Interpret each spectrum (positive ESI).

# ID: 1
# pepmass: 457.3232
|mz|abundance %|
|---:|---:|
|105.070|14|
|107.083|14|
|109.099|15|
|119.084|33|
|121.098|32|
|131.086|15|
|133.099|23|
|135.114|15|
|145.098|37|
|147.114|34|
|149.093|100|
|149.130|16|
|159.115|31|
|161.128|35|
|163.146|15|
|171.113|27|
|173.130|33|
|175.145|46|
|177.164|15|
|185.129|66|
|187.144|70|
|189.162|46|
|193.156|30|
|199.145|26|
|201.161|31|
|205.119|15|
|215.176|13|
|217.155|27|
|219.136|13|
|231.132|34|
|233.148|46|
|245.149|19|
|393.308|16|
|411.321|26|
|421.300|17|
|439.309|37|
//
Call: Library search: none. Formula candidates: C24H45N2O6+, score 0.16. Mass differences fit CH2O2 + H2O to 393.308. By mass alone: 131.086 C10H11+, 105.070 C8H9+. Elutes at 6.4 min.

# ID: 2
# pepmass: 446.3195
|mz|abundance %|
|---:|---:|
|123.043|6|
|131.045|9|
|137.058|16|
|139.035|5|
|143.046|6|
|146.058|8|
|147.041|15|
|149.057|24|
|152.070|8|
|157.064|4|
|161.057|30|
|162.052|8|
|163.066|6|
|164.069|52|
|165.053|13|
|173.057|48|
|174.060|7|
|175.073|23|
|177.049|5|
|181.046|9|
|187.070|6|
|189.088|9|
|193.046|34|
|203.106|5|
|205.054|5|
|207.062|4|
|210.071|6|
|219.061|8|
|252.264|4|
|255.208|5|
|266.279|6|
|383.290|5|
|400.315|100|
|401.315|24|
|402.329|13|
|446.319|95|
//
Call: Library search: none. No confident formula. Mass differences fit CO2 to 402.329, CH2O2 to 400.315. Elutes at 6.6 min.

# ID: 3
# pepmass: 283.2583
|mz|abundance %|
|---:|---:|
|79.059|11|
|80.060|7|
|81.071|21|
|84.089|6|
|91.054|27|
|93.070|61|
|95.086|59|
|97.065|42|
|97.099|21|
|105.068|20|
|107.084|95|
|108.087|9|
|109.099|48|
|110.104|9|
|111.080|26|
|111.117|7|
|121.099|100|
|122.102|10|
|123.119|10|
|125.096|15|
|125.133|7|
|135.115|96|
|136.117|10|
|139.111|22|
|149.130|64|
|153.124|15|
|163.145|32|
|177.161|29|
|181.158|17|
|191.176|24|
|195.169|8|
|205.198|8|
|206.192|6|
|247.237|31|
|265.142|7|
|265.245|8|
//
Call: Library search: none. No confident formula. Mass differences fit 2 H2O to 247.237. By mass alone: 81.071 C6H9+. Elutes at 7.1 min.

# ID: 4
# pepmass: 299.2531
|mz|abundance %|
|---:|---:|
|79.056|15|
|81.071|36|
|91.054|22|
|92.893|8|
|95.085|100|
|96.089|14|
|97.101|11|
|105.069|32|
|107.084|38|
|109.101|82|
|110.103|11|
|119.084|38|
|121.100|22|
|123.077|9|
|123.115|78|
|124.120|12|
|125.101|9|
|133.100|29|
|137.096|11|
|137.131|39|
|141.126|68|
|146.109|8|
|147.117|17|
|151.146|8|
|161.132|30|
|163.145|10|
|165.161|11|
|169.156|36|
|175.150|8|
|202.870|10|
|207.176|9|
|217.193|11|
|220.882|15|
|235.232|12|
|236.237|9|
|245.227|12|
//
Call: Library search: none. No confident formula. By mass alone: 97.101 C7H13+, 91.054 C7H7+, 81.071 C6H9+. Possible markers: 91.054 (benzyl or tropylium). Elutes at 7.3 min.

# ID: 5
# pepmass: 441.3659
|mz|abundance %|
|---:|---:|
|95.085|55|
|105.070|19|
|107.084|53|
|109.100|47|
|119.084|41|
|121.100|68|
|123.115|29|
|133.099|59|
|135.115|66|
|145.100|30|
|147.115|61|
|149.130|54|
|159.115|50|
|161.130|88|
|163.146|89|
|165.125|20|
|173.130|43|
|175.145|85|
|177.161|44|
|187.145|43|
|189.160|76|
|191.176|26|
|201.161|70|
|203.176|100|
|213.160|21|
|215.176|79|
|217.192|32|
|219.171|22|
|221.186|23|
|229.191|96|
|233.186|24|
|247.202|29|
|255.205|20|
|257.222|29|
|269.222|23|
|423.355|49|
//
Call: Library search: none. No confident formula. Mass differences fit H2O to 423.355. By mass alone: 105.070 C8H9+, 95.085 C7H11+. Elutes at 7.3 min.

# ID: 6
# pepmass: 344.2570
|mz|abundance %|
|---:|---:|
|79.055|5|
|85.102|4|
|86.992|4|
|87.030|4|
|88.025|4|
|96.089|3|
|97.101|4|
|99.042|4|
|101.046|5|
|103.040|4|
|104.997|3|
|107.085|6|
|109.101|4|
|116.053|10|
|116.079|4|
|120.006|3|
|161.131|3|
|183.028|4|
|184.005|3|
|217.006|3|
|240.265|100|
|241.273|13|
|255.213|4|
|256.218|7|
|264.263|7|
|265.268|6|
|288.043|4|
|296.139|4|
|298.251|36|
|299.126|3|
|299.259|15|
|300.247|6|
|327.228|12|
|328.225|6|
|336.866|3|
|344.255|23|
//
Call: Ion formula probably C22H34NO2+. Much of the strong signal is not assigned to this ion. Elutes at 7.3 min.

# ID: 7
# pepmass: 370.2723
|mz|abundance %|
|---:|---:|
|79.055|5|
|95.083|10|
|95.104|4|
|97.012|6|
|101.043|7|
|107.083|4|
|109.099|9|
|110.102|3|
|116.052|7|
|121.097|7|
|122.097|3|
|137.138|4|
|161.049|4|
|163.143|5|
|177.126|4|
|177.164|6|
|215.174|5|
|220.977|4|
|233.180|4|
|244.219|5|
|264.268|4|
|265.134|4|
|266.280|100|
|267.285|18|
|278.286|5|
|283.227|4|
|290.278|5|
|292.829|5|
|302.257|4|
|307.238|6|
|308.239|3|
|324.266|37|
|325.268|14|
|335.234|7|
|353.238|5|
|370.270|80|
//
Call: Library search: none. No confident formula. Mass differences fit CH2O2 to 324.266. By mass alone: 163.143 C7H19N2O2+. Elutes at 7.4 min.

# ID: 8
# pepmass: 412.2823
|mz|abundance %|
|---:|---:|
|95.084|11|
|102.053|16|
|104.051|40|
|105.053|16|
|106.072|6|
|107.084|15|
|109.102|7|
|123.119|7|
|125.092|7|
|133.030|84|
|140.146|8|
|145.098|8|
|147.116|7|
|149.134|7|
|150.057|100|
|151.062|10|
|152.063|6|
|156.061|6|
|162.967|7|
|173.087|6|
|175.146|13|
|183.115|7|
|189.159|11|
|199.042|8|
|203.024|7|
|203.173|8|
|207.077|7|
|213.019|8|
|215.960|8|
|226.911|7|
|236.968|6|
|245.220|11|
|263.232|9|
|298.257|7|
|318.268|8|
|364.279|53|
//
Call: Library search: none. No confident formula. Mass differences fit CH4S to 364.279. By mass alone: 149.134 C11H17+, 147.116 C11H15+, 109.102 C8H13+. Elutes at 7.6 min.

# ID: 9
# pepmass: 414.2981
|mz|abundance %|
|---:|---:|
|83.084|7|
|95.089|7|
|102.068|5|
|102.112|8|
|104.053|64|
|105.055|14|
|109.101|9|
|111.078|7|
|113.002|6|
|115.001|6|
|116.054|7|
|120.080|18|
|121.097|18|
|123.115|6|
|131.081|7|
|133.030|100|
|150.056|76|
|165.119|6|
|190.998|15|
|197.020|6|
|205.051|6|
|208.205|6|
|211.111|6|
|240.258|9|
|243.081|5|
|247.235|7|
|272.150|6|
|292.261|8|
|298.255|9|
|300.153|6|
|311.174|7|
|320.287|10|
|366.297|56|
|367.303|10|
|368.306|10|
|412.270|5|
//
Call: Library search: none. No confident formula. Mass differences fit CH4S to 366.297. By mass alone: 109.101 C8H13+. Elutes at 8.0 min.

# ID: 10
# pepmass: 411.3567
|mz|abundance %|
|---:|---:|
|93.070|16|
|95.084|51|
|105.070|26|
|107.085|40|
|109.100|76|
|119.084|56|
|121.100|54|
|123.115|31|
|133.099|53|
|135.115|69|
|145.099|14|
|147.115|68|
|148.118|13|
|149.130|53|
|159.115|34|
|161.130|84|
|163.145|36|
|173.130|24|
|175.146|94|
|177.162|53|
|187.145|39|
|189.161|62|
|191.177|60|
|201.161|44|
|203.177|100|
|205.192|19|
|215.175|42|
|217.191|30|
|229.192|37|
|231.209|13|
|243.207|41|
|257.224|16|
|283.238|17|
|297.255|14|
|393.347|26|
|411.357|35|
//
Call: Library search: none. No confident formula. Mass differences fit H2O to 393.347. By mass alone: 105.070 C8H9+, 93.070 C7H9+. Elutes at 8.1 min.

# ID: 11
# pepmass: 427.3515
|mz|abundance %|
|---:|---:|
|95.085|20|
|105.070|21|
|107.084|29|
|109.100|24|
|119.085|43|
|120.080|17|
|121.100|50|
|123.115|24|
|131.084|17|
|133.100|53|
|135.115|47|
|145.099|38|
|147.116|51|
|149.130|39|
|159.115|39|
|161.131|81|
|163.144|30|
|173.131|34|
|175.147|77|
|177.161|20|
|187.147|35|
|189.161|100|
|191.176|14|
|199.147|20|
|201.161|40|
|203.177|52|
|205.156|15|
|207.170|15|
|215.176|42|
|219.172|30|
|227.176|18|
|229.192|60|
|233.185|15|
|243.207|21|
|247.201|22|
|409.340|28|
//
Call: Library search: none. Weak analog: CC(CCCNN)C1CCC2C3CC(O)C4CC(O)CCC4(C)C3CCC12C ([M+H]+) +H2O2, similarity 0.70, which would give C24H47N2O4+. No confident formula. Mass differences fit H2O to 409.340. By mass alone: 105.070 C8H9+, 95.085 C7H11+. Elutes at 8.3 min.

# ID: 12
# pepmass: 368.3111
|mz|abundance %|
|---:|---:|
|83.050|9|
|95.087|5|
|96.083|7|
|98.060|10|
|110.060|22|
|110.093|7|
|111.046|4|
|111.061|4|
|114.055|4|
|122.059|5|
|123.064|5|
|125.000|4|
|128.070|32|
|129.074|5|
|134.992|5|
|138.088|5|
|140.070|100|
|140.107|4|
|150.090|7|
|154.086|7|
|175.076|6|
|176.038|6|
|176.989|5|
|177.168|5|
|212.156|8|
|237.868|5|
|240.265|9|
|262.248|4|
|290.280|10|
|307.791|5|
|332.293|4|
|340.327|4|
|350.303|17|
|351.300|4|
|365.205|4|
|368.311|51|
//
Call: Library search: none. No confident formula. Mass differences fit H2O to 350.303. By mass alone: 83.050 C5H7O+. Elutes at 8.4 min.

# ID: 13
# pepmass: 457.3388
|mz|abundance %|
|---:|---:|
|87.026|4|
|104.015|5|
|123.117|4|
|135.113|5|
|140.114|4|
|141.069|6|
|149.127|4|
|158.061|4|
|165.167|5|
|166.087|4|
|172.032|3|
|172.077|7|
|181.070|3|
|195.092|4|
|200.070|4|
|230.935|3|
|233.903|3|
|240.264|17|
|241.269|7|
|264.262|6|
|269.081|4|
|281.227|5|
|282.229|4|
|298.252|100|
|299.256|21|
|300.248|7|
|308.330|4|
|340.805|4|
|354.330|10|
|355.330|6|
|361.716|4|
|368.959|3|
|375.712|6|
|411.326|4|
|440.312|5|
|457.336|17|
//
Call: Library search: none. Formula candidates: C23H45N4O5+, score 0.28; C28H45N2O3+, score 0.16. Elutes at 8.6 min.

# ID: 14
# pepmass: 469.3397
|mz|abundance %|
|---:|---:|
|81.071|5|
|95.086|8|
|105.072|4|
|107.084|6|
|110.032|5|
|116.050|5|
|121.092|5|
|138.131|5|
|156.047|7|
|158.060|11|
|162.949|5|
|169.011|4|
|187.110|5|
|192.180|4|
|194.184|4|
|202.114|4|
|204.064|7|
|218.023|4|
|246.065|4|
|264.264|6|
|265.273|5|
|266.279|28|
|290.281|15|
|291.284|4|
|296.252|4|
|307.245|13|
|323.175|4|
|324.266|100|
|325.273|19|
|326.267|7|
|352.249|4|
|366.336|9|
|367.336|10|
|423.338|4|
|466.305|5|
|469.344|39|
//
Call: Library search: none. No confident formula. By mass alone: 116.050 C8H6N+, 95.086 C7H11+. Elutes at 8.6 min.

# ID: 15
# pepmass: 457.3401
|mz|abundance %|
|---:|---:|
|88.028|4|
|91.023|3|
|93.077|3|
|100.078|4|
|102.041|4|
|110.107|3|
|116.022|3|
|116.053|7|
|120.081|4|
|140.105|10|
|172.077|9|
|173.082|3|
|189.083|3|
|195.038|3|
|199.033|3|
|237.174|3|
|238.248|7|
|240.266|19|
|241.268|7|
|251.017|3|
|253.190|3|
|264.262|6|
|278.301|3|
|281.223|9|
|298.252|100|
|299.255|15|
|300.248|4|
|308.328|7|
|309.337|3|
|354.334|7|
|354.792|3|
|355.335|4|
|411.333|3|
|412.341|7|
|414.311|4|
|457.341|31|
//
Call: Ion formula probably C28H45N2O3+. This scan alone may not settle the call. Confidence 0.72. Elutes at 8.8 min.

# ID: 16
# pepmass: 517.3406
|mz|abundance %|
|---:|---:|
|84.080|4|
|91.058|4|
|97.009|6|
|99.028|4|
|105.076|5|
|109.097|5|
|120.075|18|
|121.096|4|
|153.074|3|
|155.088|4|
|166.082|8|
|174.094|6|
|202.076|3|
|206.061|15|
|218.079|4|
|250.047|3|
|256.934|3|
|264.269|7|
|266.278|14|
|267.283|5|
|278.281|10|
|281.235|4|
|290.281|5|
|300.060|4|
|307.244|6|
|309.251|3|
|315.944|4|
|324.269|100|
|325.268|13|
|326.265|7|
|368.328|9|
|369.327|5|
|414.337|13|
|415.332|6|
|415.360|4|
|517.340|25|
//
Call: Ion C30H49N2O3S+, likely [M+H]+ of C30H48N2O3S; structure open. This scan alone may not settle the call. Confidence 0.76. Elutes at 8.8 min.
Candidates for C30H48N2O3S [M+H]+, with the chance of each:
  CCCCCC=CCC=CCCCCCCCCNC(CS)C(=O)NC(Cc1ccccc1)C(=O)O (in silico) 0.12
  O=C(O)C(Cc1ccccc1)NC(=O)C1CSC2(CCCCCCCCCCCCCCCCC2)N1 (in silico) 0.04
  other 0.84

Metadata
Sample origin: Mus musculus
Acquired on: impact
Extract: methanol-water (1:1)
Method: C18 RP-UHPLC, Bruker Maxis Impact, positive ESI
Material: caecum tissue
Health: healthy
Title: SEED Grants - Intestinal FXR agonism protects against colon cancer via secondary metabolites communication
Tags: SEED Grants, Mouse, GNPS, Metabolomics
Repository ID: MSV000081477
